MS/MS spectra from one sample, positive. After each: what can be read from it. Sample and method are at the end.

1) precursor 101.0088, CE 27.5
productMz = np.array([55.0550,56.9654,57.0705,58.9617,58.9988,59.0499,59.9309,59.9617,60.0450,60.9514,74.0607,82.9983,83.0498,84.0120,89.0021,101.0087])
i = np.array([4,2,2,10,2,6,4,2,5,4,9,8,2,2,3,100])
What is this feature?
Neutral losses: H2O to 82.9983, C2H2O to 58.9988, C3H6 to 58.9617.

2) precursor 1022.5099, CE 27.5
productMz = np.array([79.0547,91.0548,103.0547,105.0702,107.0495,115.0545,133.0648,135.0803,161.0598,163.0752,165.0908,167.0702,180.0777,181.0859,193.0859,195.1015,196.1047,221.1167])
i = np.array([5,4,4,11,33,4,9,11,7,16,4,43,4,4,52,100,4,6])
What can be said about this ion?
By mass alone: 135.0803 C9H11O+, 107.0495 C7H7O+, 105.0702 C8H9+.

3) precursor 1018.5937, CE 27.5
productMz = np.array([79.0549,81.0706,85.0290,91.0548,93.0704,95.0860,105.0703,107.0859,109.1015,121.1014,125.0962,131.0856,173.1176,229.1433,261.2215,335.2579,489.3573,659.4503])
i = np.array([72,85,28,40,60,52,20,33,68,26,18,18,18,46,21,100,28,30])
label = ["C6H7+","C6H9+","C4H5O2+","C7H7+","C7H9+","C7H11+","C8H9+","C8H11+","C8H13+","C9H13+","C8H13O+","C10H11+","C9H17O3+","C12H21O4+","C18H29O+","C21H35O3+","C30H49O5+","C39H63O8+"]
Identity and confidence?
Ion formula probably C51H88NO19+. (p = 0.63).

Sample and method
Study organism: Callistemon rigidus
Instrument: Q Exactive
Title: Reference metabolome of Callistemon rigidus, several tissues, redundant spectra removed
